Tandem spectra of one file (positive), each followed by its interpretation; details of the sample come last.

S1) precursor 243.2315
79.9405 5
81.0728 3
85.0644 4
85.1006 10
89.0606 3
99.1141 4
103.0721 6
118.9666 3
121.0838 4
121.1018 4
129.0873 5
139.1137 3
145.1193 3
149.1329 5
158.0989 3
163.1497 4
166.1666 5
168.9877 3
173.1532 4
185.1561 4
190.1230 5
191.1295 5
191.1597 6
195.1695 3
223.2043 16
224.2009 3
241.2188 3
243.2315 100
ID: Likely formula C15H30O2 ([M+H]+, ion C15H31O2+). tR 561 s.

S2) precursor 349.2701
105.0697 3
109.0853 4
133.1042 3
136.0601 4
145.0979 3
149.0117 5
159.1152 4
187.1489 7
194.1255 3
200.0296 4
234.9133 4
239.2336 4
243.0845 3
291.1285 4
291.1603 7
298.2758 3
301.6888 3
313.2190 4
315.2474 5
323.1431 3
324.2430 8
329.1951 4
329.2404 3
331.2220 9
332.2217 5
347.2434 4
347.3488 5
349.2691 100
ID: Ion formula probably C20H38NaO3+. This ion alone may not settle the call. tR 561 s.

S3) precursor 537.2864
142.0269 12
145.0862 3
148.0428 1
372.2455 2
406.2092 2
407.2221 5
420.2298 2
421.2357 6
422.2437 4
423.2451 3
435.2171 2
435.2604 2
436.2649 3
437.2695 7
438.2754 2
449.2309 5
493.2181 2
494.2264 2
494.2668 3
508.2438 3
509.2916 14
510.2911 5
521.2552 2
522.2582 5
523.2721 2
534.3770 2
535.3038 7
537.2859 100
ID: Likely formula C33H36N4O3 ([M+H]+, ion C33H37N4O3+). Likely class: Tetrapyrroles and derivatives. tR 562 s.
Assigned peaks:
- 145.0862 C7H13O3+
- 407.2221 C27H27N4+
- 421.2357 C25H31N3O3+•
- 422.2437 C25H32N3O3+
- 435.2171 C28H27N4O+
- 437.2695 C29H33N4+
- 449.2309 C29H29N4O+ (C4H8O2 lost)
- 508.2438 C31H32N4O3+•
- 509.2916 C32H37N4O2+ (CO lost)
- 521.2552 C32H33N4O3+ (CH4 lost)
- 537.2859 C33H37N4O3+ precursor

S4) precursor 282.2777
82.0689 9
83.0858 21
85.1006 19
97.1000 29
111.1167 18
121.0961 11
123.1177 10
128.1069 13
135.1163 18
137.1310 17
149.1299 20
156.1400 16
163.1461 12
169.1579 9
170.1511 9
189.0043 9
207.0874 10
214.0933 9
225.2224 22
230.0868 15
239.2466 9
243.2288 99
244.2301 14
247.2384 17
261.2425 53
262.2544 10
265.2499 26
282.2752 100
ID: Mass differences fit NH3 to 265.2499. By mass alone: 169.1579 C11H21O+, 128.1069 C7H14NO+, 111.1167 C8H15+, 85.1006 C6H13+, 83.0858 C6H11+. tR 563 s.

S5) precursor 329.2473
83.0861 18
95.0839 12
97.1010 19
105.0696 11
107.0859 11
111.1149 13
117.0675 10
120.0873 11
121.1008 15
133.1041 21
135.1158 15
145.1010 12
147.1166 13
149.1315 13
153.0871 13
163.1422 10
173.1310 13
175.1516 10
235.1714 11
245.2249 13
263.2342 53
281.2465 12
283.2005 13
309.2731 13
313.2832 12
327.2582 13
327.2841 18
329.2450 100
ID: Ion formula probably C22H33O2+. tR 563 s.

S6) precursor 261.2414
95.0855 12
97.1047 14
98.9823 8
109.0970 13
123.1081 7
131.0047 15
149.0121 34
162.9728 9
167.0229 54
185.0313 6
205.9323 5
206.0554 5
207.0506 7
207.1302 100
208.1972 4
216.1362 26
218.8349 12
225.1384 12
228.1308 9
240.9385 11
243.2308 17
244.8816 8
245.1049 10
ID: Mass differences fit H2O to 243.2308. tR 563 s.

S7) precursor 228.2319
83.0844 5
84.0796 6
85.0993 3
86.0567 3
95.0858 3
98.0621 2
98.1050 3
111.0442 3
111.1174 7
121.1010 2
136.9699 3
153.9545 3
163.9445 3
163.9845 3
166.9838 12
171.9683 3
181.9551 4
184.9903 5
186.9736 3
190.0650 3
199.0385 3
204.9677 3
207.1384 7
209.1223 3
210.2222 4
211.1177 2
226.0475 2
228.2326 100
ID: Ion formula probably C14H30NO+. tR 567 s.

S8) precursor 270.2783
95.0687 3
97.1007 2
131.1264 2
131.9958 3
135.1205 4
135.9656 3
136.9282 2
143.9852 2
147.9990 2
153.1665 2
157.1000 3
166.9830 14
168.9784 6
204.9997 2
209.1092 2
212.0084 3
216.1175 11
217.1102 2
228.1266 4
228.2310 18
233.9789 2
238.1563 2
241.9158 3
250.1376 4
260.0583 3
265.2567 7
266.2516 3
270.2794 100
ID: Ion formula probably C17H36NO+. tR 568 s.

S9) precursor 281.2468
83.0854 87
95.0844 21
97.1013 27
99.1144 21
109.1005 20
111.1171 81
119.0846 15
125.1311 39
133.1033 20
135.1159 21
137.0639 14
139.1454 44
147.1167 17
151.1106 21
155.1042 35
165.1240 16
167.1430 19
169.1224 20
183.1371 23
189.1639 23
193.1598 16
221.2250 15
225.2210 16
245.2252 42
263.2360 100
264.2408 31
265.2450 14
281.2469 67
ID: Tentatively the lipid FA 18:2 (C18H32O2, [M+H]+). tR 569 s.
Assigned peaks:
- 83.0854 C6H11+
- 95.0844 C7H11+
- 97.1013 C7H13+
- 109.1005 C8H13+
- 111.1171 C8H15+
- 119.0846 C9H11+
- 135.1159 C10H15+
- 147.1167 C11H15+
- 151.1106 C10H15O+
- 167.1430 C11H19O+
- 169.1224 C10H17O2+
- 183.1371 C11H19O2+ (C7H14 lost)
- 221.2250 C16H29+ (C2H4O2 lost)
- 225.2210 C15H29O+ (C3H4O lost)
- 245.2252 C18H29+ (2 H2O lost)
- 263.2360 C18H31O+ (H2O lost)
- 281.2469 C18H33O2+ precursor

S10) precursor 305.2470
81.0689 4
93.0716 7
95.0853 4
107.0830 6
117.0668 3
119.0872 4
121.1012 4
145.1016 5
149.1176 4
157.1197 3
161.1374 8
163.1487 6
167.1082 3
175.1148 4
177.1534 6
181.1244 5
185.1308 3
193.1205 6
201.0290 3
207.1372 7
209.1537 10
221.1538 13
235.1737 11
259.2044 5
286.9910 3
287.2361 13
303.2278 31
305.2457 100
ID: Ion formula C20H33O2+; adduct and structure open. tR 569 s.

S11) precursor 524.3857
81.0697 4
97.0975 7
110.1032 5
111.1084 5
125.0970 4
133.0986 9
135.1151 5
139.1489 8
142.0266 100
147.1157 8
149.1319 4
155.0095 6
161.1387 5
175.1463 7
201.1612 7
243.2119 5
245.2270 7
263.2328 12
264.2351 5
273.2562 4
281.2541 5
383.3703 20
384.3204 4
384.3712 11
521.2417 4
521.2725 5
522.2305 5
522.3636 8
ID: Ion formula probably C30H55NO4P+. tR 570 s.
Assigned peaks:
- 142.0266 C2H9NO4P+
- 147.1157 C11H15+
- 273.2562 C20H33+

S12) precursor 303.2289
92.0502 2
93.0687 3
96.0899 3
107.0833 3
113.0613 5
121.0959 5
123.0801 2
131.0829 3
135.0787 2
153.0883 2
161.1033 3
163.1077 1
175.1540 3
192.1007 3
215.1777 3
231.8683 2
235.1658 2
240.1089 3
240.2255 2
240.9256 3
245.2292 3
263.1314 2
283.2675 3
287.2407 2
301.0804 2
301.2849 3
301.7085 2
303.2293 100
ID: Ion formula C18H32NaO2+; adduct and structure open. This ion alone may not settle the call. tR 572 s.

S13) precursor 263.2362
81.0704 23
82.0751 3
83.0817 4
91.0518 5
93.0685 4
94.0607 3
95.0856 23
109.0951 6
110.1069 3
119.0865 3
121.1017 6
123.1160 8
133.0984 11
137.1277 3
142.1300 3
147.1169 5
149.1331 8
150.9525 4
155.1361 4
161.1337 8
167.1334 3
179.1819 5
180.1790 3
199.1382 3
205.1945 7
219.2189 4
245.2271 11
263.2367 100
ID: Ion formula C18H31O+; adduct and structure open. May be an in-source fragment. tR 572 s.

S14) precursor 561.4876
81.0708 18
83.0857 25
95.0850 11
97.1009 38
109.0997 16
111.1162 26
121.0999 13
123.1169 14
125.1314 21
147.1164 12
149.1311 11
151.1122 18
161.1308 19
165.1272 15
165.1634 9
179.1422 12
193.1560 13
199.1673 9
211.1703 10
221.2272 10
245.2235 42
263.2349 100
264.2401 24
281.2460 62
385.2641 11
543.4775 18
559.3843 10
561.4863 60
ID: Ion formula C36H65O4+; adduct and structure open. Likely class: Fatty Acyls. tR 573 s.
Assigned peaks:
- 83.0857 C6H11+
- 95.0850 C7H11+
- 97.1009 C7H13+
- 111.1162 C8H15+
- 121.0999 C9H13+
- 123.1169 C9H15+
- 125.1314 C9H17+
- 147.1164 C11H15+
- 149.1311 C11H17+
- 151.1122 C10H15O+
- 165.1272 C11H17O+
- 165.1634 C12H21+
- 179.1422 C12H19O+
- 281.2460 C18H33O2+
- 543.4775 C36H63O3+ (H2O lost)
- 561.4863 C36H65O4+ precursor

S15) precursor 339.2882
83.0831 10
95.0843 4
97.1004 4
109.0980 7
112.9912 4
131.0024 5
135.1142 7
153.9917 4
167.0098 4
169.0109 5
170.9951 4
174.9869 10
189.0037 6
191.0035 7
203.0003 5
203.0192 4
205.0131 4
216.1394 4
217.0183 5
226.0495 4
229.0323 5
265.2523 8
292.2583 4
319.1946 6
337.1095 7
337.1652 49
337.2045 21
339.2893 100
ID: Ion formula probably C21H39O3+. A better scan would help confirm this. tR 576 s.

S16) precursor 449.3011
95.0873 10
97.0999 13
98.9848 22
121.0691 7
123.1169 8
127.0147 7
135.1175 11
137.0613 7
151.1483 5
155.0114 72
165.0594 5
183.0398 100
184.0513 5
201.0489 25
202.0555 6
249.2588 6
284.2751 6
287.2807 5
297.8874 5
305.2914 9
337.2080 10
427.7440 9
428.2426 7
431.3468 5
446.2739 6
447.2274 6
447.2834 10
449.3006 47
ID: By mass alone: 151.1483 C11H19+, 123.1169 C9H15+. tR 579 s.

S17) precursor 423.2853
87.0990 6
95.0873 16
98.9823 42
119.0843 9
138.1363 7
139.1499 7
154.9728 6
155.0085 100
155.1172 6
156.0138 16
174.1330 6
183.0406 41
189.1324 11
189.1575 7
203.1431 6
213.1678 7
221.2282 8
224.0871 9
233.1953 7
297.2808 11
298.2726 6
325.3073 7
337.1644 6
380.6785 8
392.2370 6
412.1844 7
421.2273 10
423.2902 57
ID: By mass alone: 155.1172 C8H15N2O+. tR 579 s.

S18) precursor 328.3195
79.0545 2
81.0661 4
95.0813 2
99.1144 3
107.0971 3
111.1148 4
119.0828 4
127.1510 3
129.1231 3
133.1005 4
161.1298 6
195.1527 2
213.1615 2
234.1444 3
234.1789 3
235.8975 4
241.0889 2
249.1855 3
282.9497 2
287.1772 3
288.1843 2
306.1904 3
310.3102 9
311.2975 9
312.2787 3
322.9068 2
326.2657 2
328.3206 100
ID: Ion formula probably C20H42NO2+. tR 581 s.

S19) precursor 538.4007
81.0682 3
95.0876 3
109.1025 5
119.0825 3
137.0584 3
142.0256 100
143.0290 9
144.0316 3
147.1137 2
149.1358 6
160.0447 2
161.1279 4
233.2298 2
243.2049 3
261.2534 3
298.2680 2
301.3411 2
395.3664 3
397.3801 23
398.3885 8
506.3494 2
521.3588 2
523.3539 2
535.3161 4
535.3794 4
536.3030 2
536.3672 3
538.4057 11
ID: Likely formula C31H56NO4P ([M+H]+, ion C31H57NO4P+). A better scan would help confirm this. tR 586 s.
Candidates, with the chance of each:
- C=COP(=O)(OCC)OC1CCC2(C)C(=CCC3C2CCC2(C)C(C(C)CCCC(C)C)CCC32)C1 as [M+NH4]+ (9%)
- CCC(CCC(C)C1CCC2C3CC=C4CC(OP(=O)(O)OCCN)CCC4(C)C3CCC12C)C(C)C as [M+H]+ (4%)
- not listed (87%)
Assigned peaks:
- 142.0256 C2H9NO4P+
- 538.4057 C31H57NO4P+ precursor

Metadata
Source: Mus musculus
Mass spectrometer: Bruker impact HD (Q-TOF)
Material: feces
Time: embryonic day 17.5
Project: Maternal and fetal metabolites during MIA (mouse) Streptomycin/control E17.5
